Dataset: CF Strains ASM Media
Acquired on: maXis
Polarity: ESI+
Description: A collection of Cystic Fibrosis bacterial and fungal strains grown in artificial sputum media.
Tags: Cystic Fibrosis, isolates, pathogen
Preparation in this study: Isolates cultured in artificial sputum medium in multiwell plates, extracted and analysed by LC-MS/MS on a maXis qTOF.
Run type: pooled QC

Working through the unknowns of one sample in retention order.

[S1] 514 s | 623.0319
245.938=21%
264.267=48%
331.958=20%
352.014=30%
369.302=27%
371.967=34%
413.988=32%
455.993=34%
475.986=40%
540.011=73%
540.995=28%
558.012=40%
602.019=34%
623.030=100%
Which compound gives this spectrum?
Not annotated.

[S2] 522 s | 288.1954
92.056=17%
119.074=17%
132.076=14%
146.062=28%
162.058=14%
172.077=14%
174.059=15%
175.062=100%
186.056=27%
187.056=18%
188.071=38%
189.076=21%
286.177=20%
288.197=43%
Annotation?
Ion formula C18H26NO2+; adduct and structure open. Much of the strong signal is not assigned to this ion.

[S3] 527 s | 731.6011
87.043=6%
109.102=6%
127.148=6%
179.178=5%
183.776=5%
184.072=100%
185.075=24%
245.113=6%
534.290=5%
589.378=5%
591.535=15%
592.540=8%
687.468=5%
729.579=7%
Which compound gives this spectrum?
Tentative composition C41H84N2O6P+.
Peaks:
592.540 = C34H75NO4P+
184.072 = C5H15NO4P+
179.178 = C13H23+
127.148 = C9H19+
109.102 = C8H13+
87.043 = C4H7O2+

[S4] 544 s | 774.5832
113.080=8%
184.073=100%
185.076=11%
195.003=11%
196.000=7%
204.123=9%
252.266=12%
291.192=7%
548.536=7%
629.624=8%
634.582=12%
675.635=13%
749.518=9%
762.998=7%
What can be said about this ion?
Tentative composition C42H82N2O8P+. The selected precursor is its M+1 isotope peak.

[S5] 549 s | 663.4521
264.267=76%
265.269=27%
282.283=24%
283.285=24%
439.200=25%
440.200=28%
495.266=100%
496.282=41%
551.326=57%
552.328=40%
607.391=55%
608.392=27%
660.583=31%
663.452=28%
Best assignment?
Tentatively Tris(2,4-di-tert-butylphenyl)phosphate, CC(C)(C)c1ccc(OP(=O)(Oc2ccc(C(C)(C)C)cc2C(C)(C)C)Oc2ccc(C(C)(C)C)cc2C(C)(C)C)c(C(C)(C)C)c1 or a related isomer (C42H63O4P, [M+H]+). Much of the strong signal is not assigned to this ion.

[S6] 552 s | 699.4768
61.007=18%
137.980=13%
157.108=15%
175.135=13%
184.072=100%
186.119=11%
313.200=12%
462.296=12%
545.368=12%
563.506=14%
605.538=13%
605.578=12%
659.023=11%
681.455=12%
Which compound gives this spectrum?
Tentative composition C37H68N2O8P+.
Peaks:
681.455 = C37H66N2O7P+
545.368 = C28H54N2O6P+
462.296 = C23H45NO6P+
313.200 = C17H29O5+
184.072 = C5H15NO4P+

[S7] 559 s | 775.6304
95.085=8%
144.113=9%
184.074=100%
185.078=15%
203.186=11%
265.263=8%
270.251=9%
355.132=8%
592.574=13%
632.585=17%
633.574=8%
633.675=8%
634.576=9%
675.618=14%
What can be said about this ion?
A weak lead: SM 38:1;O3, C43H87N2O7P, [M+H]+.
Peaks:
634.576 = C40H76NO4+
265.263 = C17H33N2+
95.085 = C7H11+

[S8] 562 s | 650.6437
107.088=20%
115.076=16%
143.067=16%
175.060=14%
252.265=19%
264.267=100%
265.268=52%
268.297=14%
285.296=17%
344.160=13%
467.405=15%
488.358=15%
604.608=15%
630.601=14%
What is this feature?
A weak lead: Cer 42:1;O2, C42H83NO3, [M+H]+. Much of the strong signal is not assigned to this ion.

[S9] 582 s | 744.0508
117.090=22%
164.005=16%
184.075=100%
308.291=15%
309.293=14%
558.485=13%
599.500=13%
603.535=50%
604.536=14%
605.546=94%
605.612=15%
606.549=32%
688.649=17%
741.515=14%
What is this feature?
Not annotated.

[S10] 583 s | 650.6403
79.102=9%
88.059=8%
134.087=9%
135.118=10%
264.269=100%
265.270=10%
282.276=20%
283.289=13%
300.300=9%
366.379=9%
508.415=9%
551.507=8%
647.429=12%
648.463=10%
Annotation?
Probably Cer 42:1;O2, C42H83NO3, as [M+H]+.
Peaks:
264.269 = C18H34N+

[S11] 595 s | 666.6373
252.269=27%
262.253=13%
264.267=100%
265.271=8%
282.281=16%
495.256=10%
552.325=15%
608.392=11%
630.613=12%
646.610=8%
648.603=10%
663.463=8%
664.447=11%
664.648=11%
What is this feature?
Probably Cer 42:1;O3, C42H83NO4, as [M+H]+.
Peaks:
282.281 = C18H36NO+
264.267 = C18H34N+
262.253 = C18H32N+
252.269 = C17H34N+

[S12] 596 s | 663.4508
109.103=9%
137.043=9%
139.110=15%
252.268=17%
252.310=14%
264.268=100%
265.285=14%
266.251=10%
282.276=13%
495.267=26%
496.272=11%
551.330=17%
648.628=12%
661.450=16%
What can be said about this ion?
Ion formula C42H64O4P+; adduct and structure open. A better scan would help confirm this. Much of the strong signal is not assigned to this ion.

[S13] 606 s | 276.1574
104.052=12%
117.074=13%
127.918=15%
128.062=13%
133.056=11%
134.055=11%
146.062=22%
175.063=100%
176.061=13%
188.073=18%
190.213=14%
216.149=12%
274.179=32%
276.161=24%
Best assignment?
Ion formula C16H22NO3+; adduct and structure open. A better scan would help confirm this. Much of the strong signal is not assigned to this ion.

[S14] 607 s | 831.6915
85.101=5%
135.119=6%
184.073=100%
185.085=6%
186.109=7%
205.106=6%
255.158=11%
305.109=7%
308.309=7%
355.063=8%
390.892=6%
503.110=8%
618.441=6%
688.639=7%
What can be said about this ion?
Tentative composition C47H96N2O7P+. A better scan would help confirm this.
Peaks:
688.639 = C41H87NO4P+
255.158 = C14H23O4+
184.073 = C5H15NO4P+
85.101 = C6H13+

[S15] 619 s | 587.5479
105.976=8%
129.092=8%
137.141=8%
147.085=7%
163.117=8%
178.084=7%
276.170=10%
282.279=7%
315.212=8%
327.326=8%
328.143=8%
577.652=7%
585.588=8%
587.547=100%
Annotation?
Ion formula C36H72N2NaO2+; adduct and structure open. Another ion of the same compound would help confirm this.

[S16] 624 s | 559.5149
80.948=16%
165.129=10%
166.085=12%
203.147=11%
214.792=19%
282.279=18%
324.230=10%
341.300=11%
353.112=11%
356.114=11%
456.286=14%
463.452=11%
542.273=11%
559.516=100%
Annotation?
Tentative composition C34H68N2NaO2+. Another ion of the same compound would help confirm this.

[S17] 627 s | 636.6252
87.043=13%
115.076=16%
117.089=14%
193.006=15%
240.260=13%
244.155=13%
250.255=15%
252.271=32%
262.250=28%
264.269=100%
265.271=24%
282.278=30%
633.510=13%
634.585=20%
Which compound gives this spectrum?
Probably Cer 41:1;O2, C41H81NO3, as [M+H]+. Much of the strong signal is not assigned to this ion.

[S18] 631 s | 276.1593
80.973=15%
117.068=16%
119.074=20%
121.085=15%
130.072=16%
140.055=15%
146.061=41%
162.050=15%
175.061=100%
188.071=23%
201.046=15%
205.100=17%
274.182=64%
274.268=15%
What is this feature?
Likely formula C16H21NO3 ([M+H]+, ion C16H22NO3+). Much of the strong signal is not assigned to this ion.

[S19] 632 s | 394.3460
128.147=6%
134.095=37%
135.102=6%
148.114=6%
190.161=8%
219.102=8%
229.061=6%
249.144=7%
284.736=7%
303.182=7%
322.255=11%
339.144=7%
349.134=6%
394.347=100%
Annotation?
Tentative composition C28H44N+.

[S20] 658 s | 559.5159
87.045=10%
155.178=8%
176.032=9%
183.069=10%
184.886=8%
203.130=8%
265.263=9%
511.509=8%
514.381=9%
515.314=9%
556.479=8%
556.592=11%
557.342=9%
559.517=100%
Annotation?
Tentative composition C34H68N2NaO2+. Another ion of the same compound would help confirm this.

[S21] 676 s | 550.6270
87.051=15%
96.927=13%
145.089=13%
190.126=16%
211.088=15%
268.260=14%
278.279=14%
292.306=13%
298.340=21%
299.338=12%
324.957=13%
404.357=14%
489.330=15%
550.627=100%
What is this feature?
Tentative composition C38H80N+. A better scan would help confirm this. Much of the strong signal is not assigned to this ion.

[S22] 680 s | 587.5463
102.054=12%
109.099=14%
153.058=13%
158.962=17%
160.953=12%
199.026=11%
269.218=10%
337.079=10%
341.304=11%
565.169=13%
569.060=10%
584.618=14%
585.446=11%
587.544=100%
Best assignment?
Tentative composition C36H72N2NaO2+. Another ion of the same compound would help confirm this.

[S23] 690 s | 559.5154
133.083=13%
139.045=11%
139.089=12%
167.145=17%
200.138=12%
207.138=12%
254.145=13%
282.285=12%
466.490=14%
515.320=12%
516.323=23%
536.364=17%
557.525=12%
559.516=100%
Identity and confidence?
Tentative composition C34H68N2NaO2+. Another ion of the same compound would help confirm this. Much of the strong signal is not assigned to this ion.

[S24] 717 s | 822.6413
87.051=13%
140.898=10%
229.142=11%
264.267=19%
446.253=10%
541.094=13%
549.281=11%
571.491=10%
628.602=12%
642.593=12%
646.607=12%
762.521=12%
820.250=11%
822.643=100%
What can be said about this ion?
Tentative composition C46H89NNaO9+. Another ion of the same compound would help confirm this.

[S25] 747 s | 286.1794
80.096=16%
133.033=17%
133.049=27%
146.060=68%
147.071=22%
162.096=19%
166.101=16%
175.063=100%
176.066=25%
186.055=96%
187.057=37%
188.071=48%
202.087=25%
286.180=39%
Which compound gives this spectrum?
Likely formula C18H23NO2 ([M+H]+, ion C18H24NO2+).

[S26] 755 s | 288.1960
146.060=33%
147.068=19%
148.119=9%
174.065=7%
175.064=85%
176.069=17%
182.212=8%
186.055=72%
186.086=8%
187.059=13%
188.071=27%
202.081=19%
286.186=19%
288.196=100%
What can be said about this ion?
Ion formula C18H26NO2+; adduct and structure open. A better scan would help confirm this.
Peaks:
288.196 = precursor
188.071 = C11H10NO2+
146.060 = C9H8NO+

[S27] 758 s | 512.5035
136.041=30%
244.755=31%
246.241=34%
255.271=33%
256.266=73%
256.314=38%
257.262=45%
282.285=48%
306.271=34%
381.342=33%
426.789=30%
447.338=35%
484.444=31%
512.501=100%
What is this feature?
Tentative composition C32H66NO3+. Much of the strong signal is not assigned to this ion.

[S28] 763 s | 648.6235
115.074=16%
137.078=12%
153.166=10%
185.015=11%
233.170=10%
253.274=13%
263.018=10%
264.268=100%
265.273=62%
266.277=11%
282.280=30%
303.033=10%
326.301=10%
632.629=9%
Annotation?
A weak lead: Cer 42:2;O2, C42H81NO3, [M+H]+. A better scan would help confirm this.
Peaks:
282.280 = C18H36NO+
264.268 = C18H34N+
115.074 = C6H11O2+

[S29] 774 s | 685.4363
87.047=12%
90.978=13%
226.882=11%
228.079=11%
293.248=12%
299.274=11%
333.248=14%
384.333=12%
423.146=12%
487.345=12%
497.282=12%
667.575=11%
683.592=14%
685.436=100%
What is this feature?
Tentative composition C42H63NaO4P+. Another ion of the same compound would help confirm this.

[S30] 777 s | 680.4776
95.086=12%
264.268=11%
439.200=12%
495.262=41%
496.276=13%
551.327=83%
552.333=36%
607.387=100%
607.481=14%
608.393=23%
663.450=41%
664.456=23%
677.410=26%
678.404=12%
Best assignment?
Tentatively Tris(2,4-di-tert-butylphenyl)phosphate, CC(C)(C)c1ccc(OP(=O)(Oc2ccc(C(C)(C)C)cc2C(C)(C)C)Oc2ccc(C(C)(C)C)cc2C(C)(C)C)c(C(C)(C)C)c1 or a related isomer (C42H63O4P, [M+NH4]+).
Peaks:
663.450 = C42H64O4P+
607.387 = C38H56O4P+
551.327 = C34H48O4P+
495.262 = C30H40O4P+
439.200 = C26H32O4P+
264.268 = C18H34N+
95.086 = C7H11+
Chance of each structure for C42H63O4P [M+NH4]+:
0.43 Tris(2,4-di-tert-butylphenyl)phosphate, CC(C)(C)c1ccc(OP(=O)(Oc2ccc(C(C)(C)C)cc2C(C)(C)C)Oc2ccc(C(C)(C)C)cc2C(C)(C)C)c(C(C)(C)C)c1
0.57 none of these

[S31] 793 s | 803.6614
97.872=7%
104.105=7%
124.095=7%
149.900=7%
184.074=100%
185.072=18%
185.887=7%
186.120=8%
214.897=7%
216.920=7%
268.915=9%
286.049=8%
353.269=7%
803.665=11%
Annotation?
Likely formula C45H91N2O7P ([M+H]+, ion C45H92N2O7P+).
Peaks:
803.665 = precursor
184.074 = C5H15NO4P+
